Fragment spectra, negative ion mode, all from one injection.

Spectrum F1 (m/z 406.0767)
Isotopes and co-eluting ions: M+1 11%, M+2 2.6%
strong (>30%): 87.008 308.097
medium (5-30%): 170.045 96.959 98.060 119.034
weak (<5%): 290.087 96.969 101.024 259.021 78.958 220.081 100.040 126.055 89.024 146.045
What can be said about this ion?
Candidate ion formulas, none certain: C11H21NO13P- 0.69. If right, neutral C11H22NO13P, [M-H]-. If C11H21NO13P-: assigned ions: 308.097 C11H18NO9-, 170.045 C7H8NO4-, 119.034 C4H7O4-, 98.060 C5H8NO-, 96.969 H2O4P-, 87.008 C3H3O3-. Losses from the precursor: H3PO4 to 308.097. Observed at 1.0 min. CE 35.

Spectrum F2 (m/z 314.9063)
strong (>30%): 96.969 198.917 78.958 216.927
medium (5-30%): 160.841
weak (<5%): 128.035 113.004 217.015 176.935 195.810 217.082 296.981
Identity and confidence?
Likely inorganic or metal-containing ion. Confidence 0.80. Observed at 1.0 min. CE 35.

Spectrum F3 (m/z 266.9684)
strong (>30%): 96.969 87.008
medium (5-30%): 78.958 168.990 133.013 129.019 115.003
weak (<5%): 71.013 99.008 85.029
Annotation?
Tentative composition C3H9O10P2-. Confidence 0.66. The spectrum may be mixed. Observed at 1.0 min. CE 35.
Possible structures for C3H10O10P2 [M-H]- (probability): 14% (1,2-dihydroxy-3-phosphonooxypropyl) dihydrogen phosphate, O=P(O)(O)OCC(O)C(O)OP(=O)(O)O; 9% O=P(O)(O)OCC(O)(O)COP(=O)(O)O (in silico); 77% other
Annotated peaks: m/z 78.958 O3P-; m/z 87.008 C3H3O3-; m/z 96.969 H2O4P-; m/z 168.990 C3H6O6P- (H3PO4 lost)

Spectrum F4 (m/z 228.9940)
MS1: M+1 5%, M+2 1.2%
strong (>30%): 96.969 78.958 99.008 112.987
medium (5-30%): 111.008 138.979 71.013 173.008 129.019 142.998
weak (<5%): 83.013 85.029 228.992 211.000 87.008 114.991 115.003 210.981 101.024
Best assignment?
Likely formula C6H9ClO7 ([M-H]-, ion C6H8ClO7-). The selected precursor is its M+2 isotope peak. Confidence 0.75. Observed at 0.9 min. CE 35.

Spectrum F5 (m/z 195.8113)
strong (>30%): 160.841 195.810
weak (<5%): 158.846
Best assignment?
Likely inorganic or metal-containing ion. Confidence 0.80. Observed at 0.9 min. CE 35.

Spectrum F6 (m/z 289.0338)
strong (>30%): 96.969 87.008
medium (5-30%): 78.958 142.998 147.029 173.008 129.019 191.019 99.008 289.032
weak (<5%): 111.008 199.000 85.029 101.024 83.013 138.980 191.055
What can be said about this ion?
[M-H]- of C7H15O10P; best candidate, uncertain: Sedoheptulose 7-phosphate, O=C(CO)C(O)C(O)C(O)C(O)COP(=O)(O)O. Likely class: Organooxygen compounds. Confidence 0.53. The spectrum may be mixed. Observed at 1.0 min. CE 35.
Possible structures for C7H15O10P [M-H]- (probability): 53% Sedoheptulose 7-phosphate, O=C(CO)C(O)C(O)C(O)C(O)COP(=O)(O)O; 5% O=P(O)(O)OCC1OC(O)(CO)C(O)C(O)C1O; 42% other
Annotated peaks: m/z 78.958 O3P-; m/z 87.008 C3H3O3-; m/z 96.969 H2O4P-; m/z 99.008 C4H3O3-; m/z 129.019 C5H5O4-; m/z 142.998 C5H3O5-; m/z 147.029 C5H7O5-; m/z 173.008 C6H5O6-; m/z 191.019 C6H7O7- (CH7O3P lost); m/z 289.032 C7H14O10P- (precursor)

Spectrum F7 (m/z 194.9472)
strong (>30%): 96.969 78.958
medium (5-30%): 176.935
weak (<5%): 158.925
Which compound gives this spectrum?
Likely inorganic or metal-containing ion. Confidence 0.80. Observed at 1.0 min. CE 35.

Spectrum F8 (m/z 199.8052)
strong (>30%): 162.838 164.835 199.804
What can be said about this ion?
Likely inorganic or metal-containing ion. A better scan would help confirm this. Confidence 0.78. Observed at 0.9 min. CE 35.

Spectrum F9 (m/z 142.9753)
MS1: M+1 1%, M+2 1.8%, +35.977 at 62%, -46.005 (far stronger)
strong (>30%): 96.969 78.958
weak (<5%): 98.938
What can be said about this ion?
Tentative composition CH4O6P-. Confidence 0.87. Observed at 1.0 min. CE 35.
Annotated peaks: m/z 78.958 O3P- (CH2O2 + H2O lost); m/z 96.969 H2O4P- (CH2O2 lost)

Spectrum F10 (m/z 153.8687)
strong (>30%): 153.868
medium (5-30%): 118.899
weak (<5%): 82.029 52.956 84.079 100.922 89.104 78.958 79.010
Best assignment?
Likely inorganic or metal-containing ion. A better scan would help confirm this. Confidence 0.78. Observed at 1.0 min. CE 35.

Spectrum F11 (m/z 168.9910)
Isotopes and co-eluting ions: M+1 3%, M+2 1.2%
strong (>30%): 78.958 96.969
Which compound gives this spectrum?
[M-H]- of C3H7O6P; best candidate, uncertain: Glyceraldehyde 3-phosphate, O=CC(O)COP(=O)(O)O. Confidence 0.61. Observed at 1.0 min. CE 35.
Possible structures for C3H7O6P [M-H]- (probability): 61% Glyceraldehyde 3-phosphate, O=CC(O)COP(=O)(O)O; 39% other
Annotated peaks: m/z 78.958 O3P- (C3H6O3 lost); m/z 96.969 H2O4P- (C3H4O2 lost)

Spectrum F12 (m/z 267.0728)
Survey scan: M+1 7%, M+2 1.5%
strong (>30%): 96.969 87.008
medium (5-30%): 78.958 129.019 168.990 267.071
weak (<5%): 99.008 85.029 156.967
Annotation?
Ion formula C9H15O9-; adduct and structure open. Some main peaks are unassigned, so the spectrum may be mixed. Observed at 1.0 min. CE 35.

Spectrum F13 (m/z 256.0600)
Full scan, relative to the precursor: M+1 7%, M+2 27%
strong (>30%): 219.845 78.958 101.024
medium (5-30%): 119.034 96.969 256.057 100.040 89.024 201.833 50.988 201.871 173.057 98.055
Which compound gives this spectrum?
Tentative composition C8H15ClNO6-. A better scan would help confirm this. Confidence 0.81. Observed at 0.9 min. CE 35.
Annotated peaks: m/z 78.958 CClO2-; m/z 89.024 C3H5O3-; m/z 96.969 CH2ClO3-; m/z 100.040 C4H6NO2-; m/z 101.024 C4H5O3-; m/z 119.034 C4H7O4-; m/z 256.057 C8H15ClNO6- (precursor)

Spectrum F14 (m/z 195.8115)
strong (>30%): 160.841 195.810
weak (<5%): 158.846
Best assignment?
Likely inorganic or metal-containing ion. Confidence 0.80. Observed at 1.0 min. CE 35.

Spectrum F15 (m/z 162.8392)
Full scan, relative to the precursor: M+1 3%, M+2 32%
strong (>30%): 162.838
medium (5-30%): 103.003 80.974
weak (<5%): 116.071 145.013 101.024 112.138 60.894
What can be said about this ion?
Likely inorganic or metal-containing ion. A better scan would help confirm this. Confidence 0.78. Observed at 1.0 min. CE 35.

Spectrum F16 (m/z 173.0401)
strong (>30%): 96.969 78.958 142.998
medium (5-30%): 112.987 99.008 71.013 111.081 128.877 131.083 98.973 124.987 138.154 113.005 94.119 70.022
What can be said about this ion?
Unassigned. The spectrum may be mixed. Observed at 0.9 min. CE 35.

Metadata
Organism: Homo sapiens
Instrument: Thermo Fusion Tribrid Orbitrap
Treatment: none (non-IBD control)
Clinical group: non-IBD control
Material: colon biopsy
Sample: sample source: Biopsy; chromatography: Reversed phase; ACQUITY UPLC CSH C18 (100 x 1 mm, 1.7 um); factor: Control
Title: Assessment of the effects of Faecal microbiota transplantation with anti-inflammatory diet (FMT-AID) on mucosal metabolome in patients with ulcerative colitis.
